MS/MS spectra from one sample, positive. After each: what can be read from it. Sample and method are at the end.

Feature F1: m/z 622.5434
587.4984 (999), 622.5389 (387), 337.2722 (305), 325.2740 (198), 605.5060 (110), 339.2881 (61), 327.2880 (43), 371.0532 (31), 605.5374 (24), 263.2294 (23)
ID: The ion is C38H72NO5+. Observed at 7.6 min.

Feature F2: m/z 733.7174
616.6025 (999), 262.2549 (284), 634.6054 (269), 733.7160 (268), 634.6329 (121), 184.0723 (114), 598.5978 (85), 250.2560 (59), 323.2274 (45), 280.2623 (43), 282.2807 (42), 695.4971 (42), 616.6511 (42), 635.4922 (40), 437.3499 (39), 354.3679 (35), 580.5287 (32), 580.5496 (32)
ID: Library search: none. Tentative formulas, best first: C47H93N2O3+, score 0.21. Observed at 8.4 min.

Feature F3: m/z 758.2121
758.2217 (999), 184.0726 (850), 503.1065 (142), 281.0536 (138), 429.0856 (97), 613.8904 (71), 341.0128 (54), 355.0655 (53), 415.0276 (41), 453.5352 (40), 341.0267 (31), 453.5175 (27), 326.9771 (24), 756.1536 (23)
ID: Reads as siloxane background ion. Confidence 0.95. Observed at 8.7 min.

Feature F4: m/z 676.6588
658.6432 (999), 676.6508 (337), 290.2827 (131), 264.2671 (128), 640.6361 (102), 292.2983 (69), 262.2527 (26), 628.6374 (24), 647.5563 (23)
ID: The ion is C44H86NO3+. Observed at 9.0 min.

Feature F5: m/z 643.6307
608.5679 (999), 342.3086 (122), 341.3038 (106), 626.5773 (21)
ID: Reads as inorganic or metal-containing ion. Confidence 0.80. Observed at 9.2 min.

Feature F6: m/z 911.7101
600.5030 (999, C41H69K+•), 602.5184 (762, C41H71K+•), 894.7164 (535), 599.5003 (473, C39H67O4+), 601.5146 (381, C41H70K+), 576.5063 (93), 614.4838 (71), 876.7028 (67), 624.5012 (46), 612.4644 (35), 613.4899 (34), 575.4943 (30), 337.2712 (24), 339.2870 (23), 598.4976 (23), 604.5375 (21)
ID: Ion formula probably C55H100KO7+. Observed at 9.7 min.

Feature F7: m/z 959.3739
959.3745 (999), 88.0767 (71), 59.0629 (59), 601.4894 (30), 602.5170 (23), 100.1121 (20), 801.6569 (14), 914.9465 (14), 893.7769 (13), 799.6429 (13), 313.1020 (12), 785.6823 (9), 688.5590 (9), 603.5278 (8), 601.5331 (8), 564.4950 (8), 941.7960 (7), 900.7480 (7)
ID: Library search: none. Formula: undetermined. Low-mass fragments fit 100.1121 C6H14N+, 88.0767 C4H10NO+. Observed at 10.6 min.

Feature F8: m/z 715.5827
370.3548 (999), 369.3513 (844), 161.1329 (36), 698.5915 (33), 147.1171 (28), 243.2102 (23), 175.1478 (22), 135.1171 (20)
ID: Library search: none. Tentative formulas, best first: C40H79N2O8+, score 0.11. Observed at 10.6 min.

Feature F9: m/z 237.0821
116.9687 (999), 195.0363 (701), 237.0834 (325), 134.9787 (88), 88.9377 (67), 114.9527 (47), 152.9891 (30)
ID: Probably not a sample metabolite as such: calcium adduct ion, CaC8H21O3S+. Confidence 0.93. Observed at 12.1 min.

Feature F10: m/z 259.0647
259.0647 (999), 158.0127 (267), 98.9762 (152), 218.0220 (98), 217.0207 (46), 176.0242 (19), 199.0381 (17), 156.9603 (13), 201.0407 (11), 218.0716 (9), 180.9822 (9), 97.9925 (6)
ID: Probably not a sample metabolite as such: iron adduct ion, FeC13H17NO+. Confidence 0.67. Observed at 16.2 min.

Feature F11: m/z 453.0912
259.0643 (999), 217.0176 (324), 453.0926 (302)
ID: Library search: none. Tentative formulas, best first: C17H22N2NaO9S+, score 0.15. Observed at 17.5 min.

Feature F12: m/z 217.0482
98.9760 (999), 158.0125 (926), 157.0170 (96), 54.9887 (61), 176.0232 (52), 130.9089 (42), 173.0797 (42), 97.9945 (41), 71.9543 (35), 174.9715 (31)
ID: Probably not a sample metabolite as such: calcium adduct ion, CaC4H14N2O4Na+. Confidence 0.58. Observed at 17.6 min.

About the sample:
Source: Homo sapiens
Method: positive mode QTOF
Material: fasted plasma
Clinical group: healthy control
Study: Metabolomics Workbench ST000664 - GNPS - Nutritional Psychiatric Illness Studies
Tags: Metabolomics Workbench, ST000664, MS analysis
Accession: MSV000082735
